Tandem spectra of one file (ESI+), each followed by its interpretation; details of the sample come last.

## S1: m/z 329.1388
77.002 6
91.053 7 C7H7+
95.015 6
104.093 5
105.033 48 C7H5O+
119.049 38 C8H7O+
149.059 100 C9H9O2+
150.062 6
163.074 51 C10H11O2+
164.078 15
ID: [M+H]+ of C19H20O5; best candidate, uncertain: 2-(2-benzoyloxyethoxy)ethyl 4-methylbenzoate, Cc1ccc(C(=O)OCCOCCOC(=O)c2ccccc2)cc1. Class: Benzene and substituted derivatives. It comes off at 303 s.
Ranked candidates for C19H20O5 [M+H]+: 0.58 2-(2-benzoyloxyethoxy)ethyl 4-methylbenzoate, Cc1ccc(C(=O)OCCOCCOC(=O)c2ccccc2)cc1; 0.42 something else

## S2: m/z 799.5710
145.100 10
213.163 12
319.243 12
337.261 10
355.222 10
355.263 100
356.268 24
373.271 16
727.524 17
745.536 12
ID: Ion formula probably C48H79O9+. It comes off at 289 s.

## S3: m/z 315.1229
83.087 2
105.032 22 C7H5O+ benzoyl
105.070 2
106.034 2
149.060 100 C9H9O2+
150.063 6
165.059 2
285.302 2
296.292 3
313.237 16
ID: Likely Diethylene glycol dibenzoate, O=C(OCCOCCOC(=O)c1ccccc1)c1ccccc1 (C18H18O5, [M+H]+). A better scan would help confirm this. It comes off at 313 s.
Ranked candidates for C18H18O5 [M+H]+: 0.80 Diethylene glycol dibenzoate, O=C(OCCOCCOC(=O)c1ccccc1)c1ccccc1; 0.20 something else

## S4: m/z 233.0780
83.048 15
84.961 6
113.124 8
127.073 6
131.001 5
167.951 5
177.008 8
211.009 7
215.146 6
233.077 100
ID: Ion formula probably C11H14NaO4+. A better scan would help confirm this. It comes off at 296 s.

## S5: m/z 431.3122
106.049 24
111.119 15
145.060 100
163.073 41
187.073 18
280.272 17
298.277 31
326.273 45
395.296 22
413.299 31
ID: Ion formula C22H43N2O6+; adduct and structure open. A better scan would help confirm this. It comes off at 314 s.

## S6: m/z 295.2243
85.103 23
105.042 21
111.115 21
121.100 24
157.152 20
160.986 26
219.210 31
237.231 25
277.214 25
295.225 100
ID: Mass differences fit H2O to 277.214. By mass alone: 121.100 C9H13+. Formula: undetermined. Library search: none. It comes off at 309 s.

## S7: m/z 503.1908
99.043 6
105.033 21 C7H5O+
147.118 2
149.060 100 C9H9O2+
150.064 13
163.071 2
193.086 12 C11H13O3+
233.076 2
271.094 2
337.130 5
ID: C26H31O10+; most likely C26H30O10 as [M+H]+. No structure assigned. A better scan would help confirm this. It comes off at 292 s.
Ranked candidates for C26H30O10 [M+H]+: 0.11 O=C(CCC(=O)OCCOCCOC(=O)c1ccccc1)OCCOCCOC(=O)c1ccccc1 (in silico); 0.89 something else

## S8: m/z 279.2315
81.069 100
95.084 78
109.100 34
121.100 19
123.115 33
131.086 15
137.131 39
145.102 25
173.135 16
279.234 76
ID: By mass alone: 121.100 C9H13+. Formula: undetermined. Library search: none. It comes off at 315 s.

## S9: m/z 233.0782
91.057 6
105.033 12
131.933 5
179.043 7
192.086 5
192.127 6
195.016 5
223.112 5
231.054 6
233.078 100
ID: Ion formula probably C11H14NaO4+. A better scan would help confirm this. It comes off at 297 s.

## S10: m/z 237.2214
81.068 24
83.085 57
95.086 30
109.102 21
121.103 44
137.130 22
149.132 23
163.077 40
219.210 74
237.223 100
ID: Mass differences fit H2O to 219.210. By mass alone: 149.132 C11H17+. Formula: undetermined. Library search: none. It comes off at 309 s.

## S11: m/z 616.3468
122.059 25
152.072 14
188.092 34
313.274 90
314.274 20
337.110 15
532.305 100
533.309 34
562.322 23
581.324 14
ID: Ion formula C27H55NO12P+; adduct and structure open. A better scan would help confirm this. It comes off at 298 s.

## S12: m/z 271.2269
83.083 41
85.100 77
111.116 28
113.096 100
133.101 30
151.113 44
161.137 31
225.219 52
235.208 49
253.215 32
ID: Mass differences fit H2O to 253.215, CH2O2 to 225.219. By mass alone: 113.096 C7H13O+, 111.116 C8H15+, 85.100 C6H13+. Formula: undetermined. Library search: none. It comes off at 322 s.

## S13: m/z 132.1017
86.095 100 C5H12N+ (loss of CH2O2)
110.019 7
115.965 9
122.019 7
132.102 55 precursor
ID: C6H14NO2+; most likely C6H13NO2 as [M+H]+. No structure assigned. Class: Carboxylic acids and derivatives. It comes off at 291 s.
Ranked candidates for C6H13NO2 [M+H]+: 0.11 Isoleucine, CCC(C)C(N)C(=O)O; 0.89 something else

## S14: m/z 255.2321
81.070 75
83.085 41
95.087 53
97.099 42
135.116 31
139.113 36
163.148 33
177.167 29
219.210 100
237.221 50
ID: Ion formula C16H31O2+; adduct and structure open. It comes off at 306 s.

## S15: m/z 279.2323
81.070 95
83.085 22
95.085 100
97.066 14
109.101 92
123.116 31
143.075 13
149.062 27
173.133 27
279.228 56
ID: By mass alone: 123.116 C9H15+, 95.085 C7H11+, 83.085 C6H11+, 81.070 C6H9+. Formula: undetermined. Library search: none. It comes off at 306 s.

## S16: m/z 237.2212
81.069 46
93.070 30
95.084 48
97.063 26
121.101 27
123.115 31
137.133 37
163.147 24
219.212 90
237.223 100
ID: By mass alone: 163.147 C12H19+, 121.101 C9H13+, 93.070 C7H9+, 81.069 C6H9+. Formula: undetermined. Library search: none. It comes off at 307 s.

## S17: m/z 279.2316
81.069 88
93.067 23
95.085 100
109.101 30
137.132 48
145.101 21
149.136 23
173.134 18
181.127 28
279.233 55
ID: By mass alone: 137.132 C10H17+, 109.101 C8H13+, 95.085 C7H11+. Formula: undetermined. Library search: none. It comes off at 314 s.

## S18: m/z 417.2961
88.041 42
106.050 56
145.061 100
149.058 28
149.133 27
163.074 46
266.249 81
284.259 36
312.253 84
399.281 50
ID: Ion formula probably C21H41N2O6+. A better scan would help confirm this. It comes off at 294 s.

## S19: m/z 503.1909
99.042 4
105.033 13 C7H5O+
106.034 2
149.059 100 C9H9O2+
150.065 13
163.078 3
193.083 8
293.105 2
337.126 6 C17H21O7+
472.766 2
ID: C26H31O10+; most likely C26H30O10 as [M+H]+. No structure assigned. A better scan would help confirm this. It comes off at 293 s.
Ranked candidates for C26H30O10 [M+H]+: 0.11 O=C(CCC(=O)OCCOCCOC(=O)c1ccccc1)OCCOCCOC(=O)c1ccccc1 (in silico); 0.89 something else

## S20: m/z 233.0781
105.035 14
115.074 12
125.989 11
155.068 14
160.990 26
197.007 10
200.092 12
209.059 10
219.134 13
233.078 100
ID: Ion formula probably C11H14NaO4+. A better scan would help confirm this. It comes off at 294 s.

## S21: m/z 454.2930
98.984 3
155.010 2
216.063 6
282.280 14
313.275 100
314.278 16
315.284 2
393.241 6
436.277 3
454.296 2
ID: Ion formula C21H45NO7P+; adduct and structure open. A better scan would help confirm this. It comes off at 307 s.

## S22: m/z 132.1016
86.095 100 C5H12N+ (loss of CH2O2)
90.904 15
93.036 5
115.076 7
132.103 36
ID: C6H14NO2+; most likely C6H13NO2 as [M+H]+. No structure assigned. Class: Carboxylic acids and derivatives. It comes off at 302 s.

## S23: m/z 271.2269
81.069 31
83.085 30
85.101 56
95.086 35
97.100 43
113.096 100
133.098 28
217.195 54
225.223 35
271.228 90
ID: Mass differences fit 3 H2O to 217.195. By mass alone: 113.096 C7H13O+, 85.101 C6H13+, 83.085 C6H11+, 81.069 C6H9+. Formula: undetermined. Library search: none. It comes off at 321 s.

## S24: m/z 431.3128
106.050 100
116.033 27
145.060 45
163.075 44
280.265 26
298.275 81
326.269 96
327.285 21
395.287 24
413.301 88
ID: C22H43N2O6+; most likely C22H42N2O6 as [M+H]+. No structure assigned. It comes off at 312 s.

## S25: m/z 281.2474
81.069 61 C6H9+
83.085 93 C6H11+
95.085 67 C7H11+
97.100 100 C7H13+
109.101 41 C8H13+
111.117 64 C8H15+
121.100 34 C9H13+
133.101 34 C10H13+
245.226 72 C18H29+ (loss of 2 H2O)
263.236 74 C18H31O+ (loss of H2O)
ID: C18H33O2+; most likely C18H32O2 as [M+H]+. No structure assigned. Class: Fatty Acyls. It comes off at 330 s.

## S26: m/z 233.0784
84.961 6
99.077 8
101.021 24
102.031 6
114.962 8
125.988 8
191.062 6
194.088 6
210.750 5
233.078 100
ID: Ion formula probably C11H14NaO4+. A better scan would help confirm this. It comes off at 300 s.

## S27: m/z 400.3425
85.028 62 C4H5O2+
97.101 4 C7H13+
105.033 10 C7H5O+
144.104 5
163.073 18
164.081 7
242.128 3
341.272 5
342.269 3
400.341 100 precursor
ID: Ion formula C23H46NO4+; adduct and structure open. A better scan would help confirm this. It comes off at 324 s.

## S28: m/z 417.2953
106.049 89 C3H8NO3+
145.060 84 C5H9N2O3+
149.061 22
163.071 30 C5H11N2O4+
237.222 23
266.254 22
284.258 40 C17H34NO2+
312.253 100 C18H34NO3+
381.277 33
399.288 30
ID: Ion formula probably C21H41N2O6+. A better scan would help confirm this. It comes off at 297 s.

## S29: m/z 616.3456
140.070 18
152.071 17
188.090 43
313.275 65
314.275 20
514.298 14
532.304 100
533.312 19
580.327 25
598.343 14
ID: Ion formula probably C27H55NO12P+. The call may need more than this one scan. It comes off at 297 s.

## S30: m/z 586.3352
122.057 20
140.069 36
158.080 81 C7H12NO3+
176.092 32 C7H14NO4+
313.276 100
351.124 22
514.297 24
532.299 80
533.302 22
586.342 27
ID: C26H53NO11P+; most likely C26H52NO11P as [M+H]+. No structure assigned. A better scan would help confirm this. It comes off at 302 s.

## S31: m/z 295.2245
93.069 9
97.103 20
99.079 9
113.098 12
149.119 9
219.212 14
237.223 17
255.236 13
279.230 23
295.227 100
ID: Formula: undetermined. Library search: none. It comes off at 309 s.

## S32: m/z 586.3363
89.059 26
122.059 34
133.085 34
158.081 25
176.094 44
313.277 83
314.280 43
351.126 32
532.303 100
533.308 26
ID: Ion formula probably C26H53NO11P+. A better scan would help confirm this. It comes off at 303 s.

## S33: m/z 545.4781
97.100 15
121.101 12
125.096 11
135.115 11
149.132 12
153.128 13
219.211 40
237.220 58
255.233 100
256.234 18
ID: By mass alone: 149.132 C11H17+, 121.101 C9H13+. Formula: undetermined. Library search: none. It comes off at 309 s.

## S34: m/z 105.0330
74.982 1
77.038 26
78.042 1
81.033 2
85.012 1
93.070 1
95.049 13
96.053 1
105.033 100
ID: Mass differences fit CO to 77.038. By mass alone: 81.033 C5H5O+. Formula: undetermined. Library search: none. It comes off at 329 s.

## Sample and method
Organism or sample type: Homo sapiens
Mass spectrometer: maXis
Study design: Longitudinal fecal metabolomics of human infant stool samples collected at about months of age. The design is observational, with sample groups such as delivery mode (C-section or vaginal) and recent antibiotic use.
Extract: 90% EtOH
Treatment: antibiotic use within <1 month
Clinical group: vaginal birth
Material: stool
Project: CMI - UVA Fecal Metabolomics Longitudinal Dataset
Tags: CMI, GNPS, Fecal, Metabolomics
